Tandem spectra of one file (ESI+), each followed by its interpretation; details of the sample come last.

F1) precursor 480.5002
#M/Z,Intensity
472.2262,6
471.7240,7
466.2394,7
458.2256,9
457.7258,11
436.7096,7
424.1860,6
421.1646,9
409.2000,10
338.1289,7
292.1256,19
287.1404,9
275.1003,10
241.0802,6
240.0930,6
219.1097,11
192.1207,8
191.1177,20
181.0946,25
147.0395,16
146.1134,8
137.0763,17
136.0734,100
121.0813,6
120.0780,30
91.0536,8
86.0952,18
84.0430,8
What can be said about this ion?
By mass alone: 91.0536 C7H7+, 86.0952 C5H12N+. Possible markers: 86.0952 (leucine or isoleucine immonium). No formula scored well. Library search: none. It comes off at 267 s.

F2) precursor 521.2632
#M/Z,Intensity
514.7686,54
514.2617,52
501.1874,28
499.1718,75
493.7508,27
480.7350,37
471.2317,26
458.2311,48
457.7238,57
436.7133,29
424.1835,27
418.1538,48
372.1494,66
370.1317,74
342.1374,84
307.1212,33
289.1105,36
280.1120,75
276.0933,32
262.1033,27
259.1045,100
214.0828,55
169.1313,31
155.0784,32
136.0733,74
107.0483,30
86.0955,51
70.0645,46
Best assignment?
By mass alone: 86.0955 C5H12N+, 70.0645 C4H8N+. Possible markers: 86.0955 (leucine or isoleucine immonium), 70.0645 (proline immonium). No formula scored well. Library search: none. It comes off at 263 s.

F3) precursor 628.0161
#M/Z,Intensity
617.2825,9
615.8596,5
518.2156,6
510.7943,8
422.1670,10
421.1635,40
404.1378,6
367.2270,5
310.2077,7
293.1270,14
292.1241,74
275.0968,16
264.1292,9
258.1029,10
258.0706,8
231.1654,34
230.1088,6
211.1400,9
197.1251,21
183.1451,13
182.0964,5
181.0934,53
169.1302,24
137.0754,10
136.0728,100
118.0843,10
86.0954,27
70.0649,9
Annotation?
By mass alone: 86.0954 C5H12N+, 70.0649 C4H8N+. Possible markers: 86.0954 (leucine or isoleucine immonium). No formula scored well. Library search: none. It comes off at 265 s.

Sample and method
Source: Mus musculus
Instrument: impact
Study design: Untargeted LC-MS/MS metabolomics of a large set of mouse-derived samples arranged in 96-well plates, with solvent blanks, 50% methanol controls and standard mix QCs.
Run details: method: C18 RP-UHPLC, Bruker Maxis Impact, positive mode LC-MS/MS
